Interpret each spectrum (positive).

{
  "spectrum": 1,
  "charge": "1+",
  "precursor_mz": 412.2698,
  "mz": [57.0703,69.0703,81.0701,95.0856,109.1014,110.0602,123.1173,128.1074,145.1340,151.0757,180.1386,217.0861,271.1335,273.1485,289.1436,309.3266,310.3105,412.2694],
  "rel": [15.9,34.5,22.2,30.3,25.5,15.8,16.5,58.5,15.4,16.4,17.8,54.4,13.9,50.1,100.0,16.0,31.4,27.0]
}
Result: Small ions: 145.1340 C7H17N2O+, 128.1074 C7H14NO+, 123.1173 C9H15+, 110.0602 C6H8NO+, 109.1014 C8H13+, 95.0856 C7H11+, 81.0701 C6H9+, 69.0703 C5H9+, 57.0703 C4H9+. Retention time: 5.9 min.

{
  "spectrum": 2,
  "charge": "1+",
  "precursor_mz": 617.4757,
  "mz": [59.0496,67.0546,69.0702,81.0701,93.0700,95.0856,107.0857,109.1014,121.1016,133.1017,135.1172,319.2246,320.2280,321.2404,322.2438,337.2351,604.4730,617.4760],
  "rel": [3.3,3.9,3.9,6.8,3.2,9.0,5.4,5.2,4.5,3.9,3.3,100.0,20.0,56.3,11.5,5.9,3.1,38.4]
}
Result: Ion C36H66NaO6+, likely [M+Na]+ of C36H66O6; structure open. Estimated probability 0.73. Retention time: 5.8 min.
Peak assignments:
617.4760: C36H66NaO6+ precursor
337.2351: C18H34NaO4+
321.2404: C18H34NaO3+
319.2246: C18H32NaO3+
121.1016: C9H13+
109.1014: C8H13+
107.0857: C8H11+
95.0856: C7H11+
81.0701: C6H9+

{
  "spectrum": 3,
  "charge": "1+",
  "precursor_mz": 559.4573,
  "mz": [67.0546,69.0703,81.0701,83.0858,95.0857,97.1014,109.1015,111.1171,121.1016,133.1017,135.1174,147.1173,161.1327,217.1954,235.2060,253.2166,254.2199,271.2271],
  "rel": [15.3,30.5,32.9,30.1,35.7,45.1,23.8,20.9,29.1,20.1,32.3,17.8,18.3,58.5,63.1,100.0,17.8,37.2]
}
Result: Tentative composition C32H63O7+. Estimated probability 0.53. Retention time: 5.2 min.
Structure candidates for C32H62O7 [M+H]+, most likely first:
O=C(O)CCCCCCCCC(O)CCCCCCOC(=O)CCCCCCCCC(O)CCCCCCO 0.07
O=C(O)CCCCCCCCC(CCCCCCO)OC(=O)CCCCCCCCC(O)CCCCCCO 0.06
none of these 0.87
Peak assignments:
271.2271: C16H31O3+
253.2166: C16H29O2+
235.2060: C16H27O+
217.1954: C16H25+
161.1327: C12H17+
147.1173: C11H15+
135.1174: C10H15+
133.1017: C10H13+
121.1016: C9H13+
111.1171: C8H15+
109.1015: C8H13+
97.1014: C7H13+
95.0857: C7H11+
83.0858: C6H11+
81.0701: C6H9+
69.0703: C5H9+
67.0546: C5H7+

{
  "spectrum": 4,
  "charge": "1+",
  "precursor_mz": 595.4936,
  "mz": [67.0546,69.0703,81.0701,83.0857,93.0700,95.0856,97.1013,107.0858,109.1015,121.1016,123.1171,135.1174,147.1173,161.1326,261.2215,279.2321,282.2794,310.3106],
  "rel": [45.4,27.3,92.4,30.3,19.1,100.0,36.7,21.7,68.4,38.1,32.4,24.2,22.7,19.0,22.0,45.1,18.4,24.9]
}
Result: Tentative composition C36H67O6+. Retention time: 5.8 min.
Peak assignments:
279.2321: C18H31O2+
261.2215: C18H29O+
161.1326: C12H17+
147.1173: C11H15+
135.1174: C10H15+
123.1171: C9H15+
121.1016: C9H13+
109.1015: C8H13+
107.0858: C8H11+
97.1013: C7H13+
95.0856: C7H11+
93.0700: C7H9+
83.0857: C6H11+
81.0701: C6H9+
69.0703: C5H9+
67.0546: C5H7+

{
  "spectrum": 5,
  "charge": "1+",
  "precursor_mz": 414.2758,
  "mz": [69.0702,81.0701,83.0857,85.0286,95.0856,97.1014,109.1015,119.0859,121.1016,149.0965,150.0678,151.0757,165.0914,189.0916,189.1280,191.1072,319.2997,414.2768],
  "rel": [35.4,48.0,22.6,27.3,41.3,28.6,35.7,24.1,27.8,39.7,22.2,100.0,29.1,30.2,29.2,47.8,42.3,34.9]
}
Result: Small ions: 149.0965 C10H13O+, 121.1016 C9H13+, 119.0859 C9H11+, 109.1015 C8H13+, 97.1014 C7H13+, 95.0856 C7H11+, 85.0286 C4H5O2+, 83.0857 C6H11+, 81.0701 C6H9+, 69.0702 C5H9+. Tentative formulas, best first: C24H36N3O3+ 0.28. Retention time: 5.6 min.

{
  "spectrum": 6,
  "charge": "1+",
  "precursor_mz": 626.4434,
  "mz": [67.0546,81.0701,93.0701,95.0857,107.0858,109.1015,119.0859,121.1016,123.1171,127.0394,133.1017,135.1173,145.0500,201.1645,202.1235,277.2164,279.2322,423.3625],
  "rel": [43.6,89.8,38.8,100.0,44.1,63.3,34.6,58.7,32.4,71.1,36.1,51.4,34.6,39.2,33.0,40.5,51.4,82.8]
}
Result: Small ions: 145.0500 C6H9O4+, 135.1173 C10H15+, 133.1017 C10H13+, 127.0394 C6H7O3+, 123.1171 C9H15+, 121.1016 C9H13+, 119.0859 C9H11+, 109.1015 C8H13+, 107.0858 C8H11+, 95.0857 C7H11+, 93.0701 C7H9+, 81.0701 C6H9+, 67.0546 C5H7+. Tentative formulas, best first: C38H60NO6+ 0.37. Retention time: 5.6 min.

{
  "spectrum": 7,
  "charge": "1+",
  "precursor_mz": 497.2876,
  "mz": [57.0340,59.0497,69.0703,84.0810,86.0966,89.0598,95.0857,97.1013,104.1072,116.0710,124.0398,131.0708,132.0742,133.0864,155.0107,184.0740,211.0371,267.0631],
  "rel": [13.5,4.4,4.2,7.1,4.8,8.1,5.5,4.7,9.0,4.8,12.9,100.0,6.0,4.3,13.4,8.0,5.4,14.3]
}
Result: Tentative composition C23H46O9P+. Retention time: 5.3 min.
Peak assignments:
267.0631: C9H16O7P+
211.0371: C6H12O6P+
155.0107: C3H8O5P+
133.0864: C6H13O3+
131.0708: C6H11O3+
97.1013: C7H13+
95.0857: C7H11+
89.0598: C4H9O2+
69.0703: C5H9+
59.0497: C3H7O+
57.0340: C3H5O+

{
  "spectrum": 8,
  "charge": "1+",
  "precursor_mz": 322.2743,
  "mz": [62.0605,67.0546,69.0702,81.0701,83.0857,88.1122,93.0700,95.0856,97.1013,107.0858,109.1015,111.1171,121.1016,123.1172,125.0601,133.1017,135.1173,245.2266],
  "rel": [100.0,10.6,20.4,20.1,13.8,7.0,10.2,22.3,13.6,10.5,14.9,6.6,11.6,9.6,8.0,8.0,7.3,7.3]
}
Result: Tentatively the lipid NAE 18:3 (C20H35NO2, [M+H]+). Estimated probability 0.94. Retention time: 5.3 min.
Peak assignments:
245.2266: C18H29+
135.1173: C10H15+
133.1017: C10H13+
125.0601: C7H9O2+
123.1172: C9H15+
121.1016: C9H13+
111.1171: C8H15+
109.1015: C8H13+
107.0858: C8H11+
97.1013: C7H13+
95.0856: C7H11+
93.0700: C7H9+
88.1122: C5H14N+
83.0857: C6H11+
81.0701: C6H9+
69.0702: C5H9+
67.0546: C5H7+
62.0605: C2H8NO+

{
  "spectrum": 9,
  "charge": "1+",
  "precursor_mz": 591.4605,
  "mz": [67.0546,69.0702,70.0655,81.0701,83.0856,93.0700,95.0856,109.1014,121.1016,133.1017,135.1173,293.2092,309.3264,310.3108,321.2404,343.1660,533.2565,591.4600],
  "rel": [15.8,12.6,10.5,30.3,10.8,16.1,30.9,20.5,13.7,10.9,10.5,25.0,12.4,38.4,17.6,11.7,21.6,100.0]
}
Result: Small ions: 135.1173 C10H15+, 133.1017 C10H13+, 121.1016 C9H13+, 109.1014 C8H13+, 95.0856 C7H11+, 93.0700 C7H9+, 83.0856 C6H11+, 81.0701 C6H9+, 70.0655 C4H8N+, 69.0702 C5H9+, 67.0546 C5H7+. Possible markers: 70.0655 (proline immonium). Retention time: 5.7 min.

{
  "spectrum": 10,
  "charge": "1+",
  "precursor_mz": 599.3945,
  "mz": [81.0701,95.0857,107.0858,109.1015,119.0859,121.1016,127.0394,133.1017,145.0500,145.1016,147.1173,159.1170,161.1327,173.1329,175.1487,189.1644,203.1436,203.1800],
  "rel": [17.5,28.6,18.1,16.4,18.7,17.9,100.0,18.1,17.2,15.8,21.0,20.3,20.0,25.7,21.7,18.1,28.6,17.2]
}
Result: Ion C36H55O7+, likely [M+H]+ of C36H54O7; structure open. Estimated probability 0.73. Retention time: 5.2 min.
Peak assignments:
203.1800: C15H23+
203.1436: C14H19O+
189.1644: C14H21+
175.1487: C13H19+
173.1329: C13H17+
161.1327: C12H17+
159.1170: C12H15+
147.1173: C11H15+
145.1016: C11H13+
145.0500: C6H9O4+
133.1017: C10H13+
127.0394: C6H7O3+
121.1016: C9H13+
119.0859: C9H11+
109.1015: C8H13+
107.0858: C8H11+
95.0857: C7H11+
81.0701: C6H9+

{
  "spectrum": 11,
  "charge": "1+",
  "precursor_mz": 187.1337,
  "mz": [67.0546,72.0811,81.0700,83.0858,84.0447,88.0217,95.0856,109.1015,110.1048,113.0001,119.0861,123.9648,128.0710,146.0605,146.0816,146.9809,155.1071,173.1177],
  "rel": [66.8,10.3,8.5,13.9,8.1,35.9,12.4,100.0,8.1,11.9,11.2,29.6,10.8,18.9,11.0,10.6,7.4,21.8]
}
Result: Ion C10H19O3+, likely [M+H]+ of C10H18O3; structure open. Estimated probability 0.77. Retention time: 5.3 min.
Structure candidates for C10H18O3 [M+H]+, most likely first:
Methyl 9-oxononanoate, COC(=O)CCCCCCCC=O 0.23
none of these 0.77
Peak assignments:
173.1177: C9H17O3+
155.1071: C9H15O2+
119.0861: C9H11+
109.1015: C8H13+
95.0856: C7H11+
83.0858: C6H11+
81.0700: C6H9+
67.0546: C5H7+

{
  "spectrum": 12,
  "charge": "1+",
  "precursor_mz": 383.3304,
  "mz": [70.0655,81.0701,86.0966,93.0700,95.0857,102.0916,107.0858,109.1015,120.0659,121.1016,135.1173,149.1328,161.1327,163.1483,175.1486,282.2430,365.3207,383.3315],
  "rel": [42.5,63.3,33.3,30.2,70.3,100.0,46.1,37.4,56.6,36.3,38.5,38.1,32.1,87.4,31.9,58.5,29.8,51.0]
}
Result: Neutral losses: H2O to 365.3207. Small ions: 163.1483 C12H19+, 161.1327 C12H17+, 149.1328 C11H17+, 135.1173 C10H15+, 121.1016 C9H13+, 120.0659 C4H10NO3+, 109.1015 C8H13+, 107.0858 C8H11+, 102.0916 C5H12NO+, 95.0857 C7H11+, 93.0700 C7H9+, 86.0966 C5H12N+, 81.0701 C6H9+, 70.0655 C4H8N+. Possible markers: 86.0966 (leucine or isoleucine immonium), 70.0655 (proline immonium). Retention time: 5.5 min.

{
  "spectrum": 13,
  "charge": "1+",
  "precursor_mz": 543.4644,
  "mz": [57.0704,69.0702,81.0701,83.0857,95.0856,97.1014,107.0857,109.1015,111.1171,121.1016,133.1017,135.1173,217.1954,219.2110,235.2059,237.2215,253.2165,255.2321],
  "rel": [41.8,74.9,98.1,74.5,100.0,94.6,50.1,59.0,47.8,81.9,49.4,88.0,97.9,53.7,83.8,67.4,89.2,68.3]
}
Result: Small ions: 135.1173 C10H15+, 133.1017 C10H13+, 121.1016 C9H13+, 111.1171 C8H15+, 109.1015 C8H13+, 107.0857 C8H11+, 97.1014 C7H13+, 95.0856 C7H11+, 83.0857 C6H11+, 81.0701 C6H9+, 69.0702 C5H9+, 57.0704 C4H9+. Retention time: 5.7 min.

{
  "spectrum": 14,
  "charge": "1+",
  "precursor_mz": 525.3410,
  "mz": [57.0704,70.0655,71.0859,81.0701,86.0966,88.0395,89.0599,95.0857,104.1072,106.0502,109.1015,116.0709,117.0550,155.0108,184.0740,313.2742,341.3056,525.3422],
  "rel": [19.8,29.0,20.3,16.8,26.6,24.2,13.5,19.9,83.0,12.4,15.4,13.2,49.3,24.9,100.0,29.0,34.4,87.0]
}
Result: Small ions: 117.0550 C5H9O3+, 116.0709 C5H10NO2+, 109.1015 C8H13+, 106.0502 C3H8NO3+, 104.1072 C5H14NO+, 95.0857 C7H11+, 89.0599 C4H9O2+, 88.0395 C3H6NO2+, 86.0966 C5H12N+, 81.0701 C6H9+, 71.0859 C5H11+, 70.0655 C4H8N+, 57.0704 C4H9+. Possible markers: 104.1072 (choline), 70.0655 (proline immonium). Retention time: 5.5 min.

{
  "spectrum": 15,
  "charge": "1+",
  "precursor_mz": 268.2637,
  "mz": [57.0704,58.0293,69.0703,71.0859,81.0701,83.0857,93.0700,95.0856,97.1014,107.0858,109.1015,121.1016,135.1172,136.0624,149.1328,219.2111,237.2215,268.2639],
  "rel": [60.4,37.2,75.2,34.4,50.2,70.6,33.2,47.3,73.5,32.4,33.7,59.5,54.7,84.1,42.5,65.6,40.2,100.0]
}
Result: Tentative composition C17H34NO+. Estimated probability 0.80. Retention time: 5.5 min.
Peak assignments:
268.2639: C17H34NO+ precursor
237.2215: C16H29O+
219.2111: C16H27+
135.1172: C10H15+
121.1016: C9H13+
109.1015: C8H13+
107.0858: C8H11+
97.1014: C7H13+
95.0856: C7H11+
93.0700: C7H9+
83.0857: C6H11+
81.0701: C6H9+
71.0859: C5H11+
69.0703: C5H9+
58.0293: C2H4NO+
57.0704: C4H9+

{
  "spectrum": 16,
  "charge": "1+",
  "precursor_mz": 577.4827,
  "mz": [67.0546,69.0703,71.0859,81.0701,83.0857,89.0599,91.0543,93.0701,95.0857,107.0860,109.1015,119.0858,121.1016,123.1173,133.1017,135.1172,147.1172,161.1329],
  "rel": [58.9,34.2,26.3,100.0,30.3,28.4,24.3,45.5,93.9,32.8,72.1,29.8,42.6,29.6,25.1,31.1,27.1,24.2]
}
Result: Tentative composition C36H65O5+. The call may need more than this one scan. Estimated probability 0.69. Retention time: 5.9 min.
Peak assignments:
161.1329: C12H17+
147.1172: C11H15+
135.1172: C10H15+
133.1017: C10H13+
123.1173: C9H15+
121.1016: C9H13+
119.0858: C9H11+
109.1015: C8H13+
107.0860: C8H11+
95.0857: C7H11+
93.0701: C7H9+
91.0543: C7H7+
83.0857: C6H11+
81.0701: C6H9+
71.0859: C5H11+
69.0703: C5H9+
67.0546: C5H7+

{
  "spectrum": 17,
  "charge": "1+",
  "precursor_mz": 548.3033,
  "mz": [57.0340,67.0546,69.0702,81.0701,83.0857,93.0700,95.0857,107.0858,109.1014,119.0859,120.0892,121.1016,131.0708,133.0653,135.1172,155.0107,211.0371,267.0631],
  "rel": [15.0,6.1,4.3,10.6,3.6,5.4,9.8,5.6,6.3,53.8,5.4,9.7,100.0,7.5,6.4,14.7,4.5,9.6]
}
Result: Small ions: 135.1172 C10H15+, 131.0708 C6H11O3+, 121.1016 C9H13+, 119.0859 C9H11+, 109.1014 C8H13+, 107.0858 C8H11+, 95.0857 C7H11+, 93.0700 C7H9+, 81.0701 C6H9+, 67.0546 C5H7+, 57.0340 C3H5O+. Retention time: 5.6 min.

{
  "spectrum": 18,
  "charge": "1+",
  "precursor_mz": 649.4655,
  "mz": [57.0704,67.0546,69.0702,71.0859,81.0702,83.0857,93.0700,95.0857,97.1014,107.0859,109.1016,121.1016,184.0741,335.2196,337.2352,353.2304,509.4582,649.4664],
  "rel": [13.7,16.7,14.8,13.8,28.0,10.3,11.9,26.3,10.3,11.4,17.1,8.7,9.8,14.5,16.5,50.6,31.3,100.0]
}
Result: Small ions: 121.1016 C9H13+, 109.1016 C8H13+, 107.0859 C8H11+, 97.1014 C7H13+, 95.0857 C7H11+, 93.0700 C7H9+, 83.0857 C6H11+, 81.0702 C6H9+, 71.0859 C5H11+, 69.0702 C5H9+, 67.0546 C5H7+, 57.0704 C4H9+. Retention time: 5.3 min.

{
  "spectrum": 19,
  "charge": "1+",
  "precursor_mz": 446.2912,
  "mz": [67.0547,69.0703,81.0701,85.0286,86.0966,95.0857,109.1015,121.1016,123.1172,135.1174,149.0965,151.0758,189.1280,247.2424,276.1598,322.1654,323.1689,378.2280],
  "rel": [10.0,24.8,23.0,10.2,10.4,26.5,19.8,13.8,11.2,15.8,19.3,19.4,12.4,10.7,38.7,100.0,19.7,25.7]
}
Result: Ion C26H40NO5+, likely [M+H]+ of C26H39NO5; structure open. Estimated probability 0.71. Retention time: 5.3 min.
Peak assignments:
378.2280: C21H32NO5+
322.1654: C17H24NO5+
276.1598: C16H22NO3+
247.2424: C18H31+
189.1280: C13H17O+
151.0758: C9H11O2+
149.0965: C10H13O+
135.1174: C10H15+
123.1172: C9H15+
121.1016: C9H13+
109.1015: C8H13+
95.0857: C7H11+
86.0966: C5H12N+
85.0286: C4H5O2+
81.0701: C6H9+
69.0703: C5H9+
67.0547: C5H7+

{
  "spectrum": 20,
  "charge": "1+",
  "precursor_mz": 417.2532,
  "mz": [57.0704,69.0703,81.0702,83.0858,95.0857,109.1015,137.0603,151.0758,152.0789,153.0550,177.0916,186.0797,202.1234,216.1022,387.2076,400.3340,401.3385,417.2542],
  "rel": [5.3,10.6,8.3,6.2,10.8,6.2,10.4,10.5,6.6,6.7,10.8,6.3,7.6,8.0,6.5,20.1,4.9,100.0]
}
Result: Small ions: 153.0550 C8H9O3+, 151.0758 C9H11O2+, 137.0603 C8H9O2+, 109.1015 C8H13+, 95.0857 C7H11+, 83.0858 C6H11+, 81.0702 C6H9+, 69.0703 C5H9+, 57.0704 C4H9+. Retention time: 5.8 min.

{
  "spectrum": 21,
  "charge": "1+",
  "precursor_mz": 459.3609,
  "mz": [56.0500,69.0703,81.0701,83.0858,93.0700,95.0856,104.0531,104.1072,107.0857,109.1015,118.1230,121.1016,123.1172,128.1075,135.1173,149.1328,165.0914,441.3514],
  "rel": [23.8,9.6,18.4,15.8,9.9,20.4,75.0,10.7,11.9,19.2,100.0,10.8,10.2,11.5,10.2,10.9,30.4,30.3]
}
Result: Ion C25H51N2O3S+, likely [M+H]+ of C25H50N2O3S; structure open. Class: Carboxylic acids and derivatives. A better scan would help confirm this. Estimated probability 0.77. Retention time: 5.6 min.
Peak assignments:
441.3514: C25H49N2O2S+
165.0914: C10H13O2+
149.1328: C11H17+
135.1173: C10H15+
128.1075: C7H14NO+
123.1172: C9H15+
121.1016: C9H13+
118.1230: C6H16NO+
109.1015: C8H13+
107.0857: C8H11+
104.1072: C5H14NO+
104.0531: C4H10NS+
95.0856: C7H11+
93.0700: C7H9+
83.0858: C6H11+
81.0701: C6H9+
69.0703: C5H9+
56.0500: C3H6N+

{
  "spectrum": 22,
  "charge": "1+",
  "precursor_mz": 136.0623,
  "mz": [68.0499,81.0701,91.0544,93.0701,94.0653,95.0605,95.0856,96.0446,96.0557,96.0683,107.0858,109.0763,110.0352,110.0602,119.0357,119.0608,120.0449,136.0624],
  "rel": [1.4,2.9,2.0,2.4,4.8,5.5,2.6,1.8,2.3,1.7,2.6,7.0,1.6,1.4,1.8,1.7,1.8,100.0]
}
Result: Tentative composition C5H6N5+. Retention time: 5.6 min.

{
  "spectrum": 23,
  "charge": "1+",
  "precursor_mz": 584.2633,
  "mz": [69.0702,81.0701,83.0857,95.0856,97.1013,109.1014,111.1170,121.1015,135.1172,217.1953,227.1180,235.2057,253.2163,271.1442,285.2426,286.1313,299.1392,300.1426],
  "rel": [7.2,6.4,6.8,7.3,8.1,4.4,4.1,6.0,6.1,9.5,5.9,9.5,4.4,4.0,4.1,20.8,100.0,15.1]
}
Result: Small ions: 135.1172 C10H15+, 121.1015 C9H13+, 97.1013 C7H13+, 95.0856 C7H11+, 83.0857 C6H11+, 81.0701 C6H9+, 69.0702 C5H9+. Retention time: 5.9 min.

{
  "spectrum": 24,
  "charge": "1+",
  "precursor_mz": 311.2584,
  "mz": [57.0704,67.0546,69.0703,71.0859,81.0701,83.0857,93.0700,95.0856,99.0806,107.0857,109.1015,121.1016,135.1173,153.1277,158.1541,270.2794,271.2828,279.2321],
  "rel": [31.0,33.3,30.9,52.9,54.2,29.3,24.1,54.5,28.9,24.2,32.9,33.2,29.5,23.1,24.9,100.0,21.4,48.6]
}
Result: Neutral losses: CH4O to 279.2321. Small ions: 153.1277 C10H17O+, 135.1173 C10H15+, 121.1016 C9H13+, 109.1015 C8H13+, 107.0857 C8H11+, 99.0806 C6H11O+, 95.0856 C7H11+, 93.0700 C7H9+, 83.0857 C6H11+, 81.0701 C6H9+, 71.0859 C5H11+, 69.0703 C5H9+, 67.0546 C5H7+, 57.0704 C4H9+. Retention time: 5.6 min.

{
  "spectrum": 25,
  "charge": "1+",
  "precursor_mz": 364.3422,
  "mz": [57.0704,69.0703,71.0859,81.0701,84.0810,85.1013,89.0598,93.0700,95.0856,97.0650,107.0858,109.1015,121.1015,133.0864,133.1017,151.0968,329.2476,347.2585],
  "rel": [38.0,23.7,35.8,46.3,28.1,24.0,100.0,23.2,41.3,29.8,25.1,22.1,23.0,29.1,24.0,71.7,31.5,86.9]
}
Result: Ion formula C20H46NO4+; adduct and structure open. Class: Organooxygen compounds. A better scan would help confirm this. Estimated probability 0.97. Retention time: 5.8 min.
Peak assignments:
151.0968: C6H15O4+
133.1017: C10H13+
121.1015: C9H13+
109.1015: C8H13+
107.0858: C8H11+
97.0650: C6H9O+
95.0856: C7H11+
93.0700: C7H9+
85.1013: C6H13+
81.0701: C6H9+
71.0859: C5H11+
69.0703: C5H9+
57.0704: C4H9+

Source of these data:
Organism: Mus musculus
Instrument: Q Exactive
Material: feces
Project: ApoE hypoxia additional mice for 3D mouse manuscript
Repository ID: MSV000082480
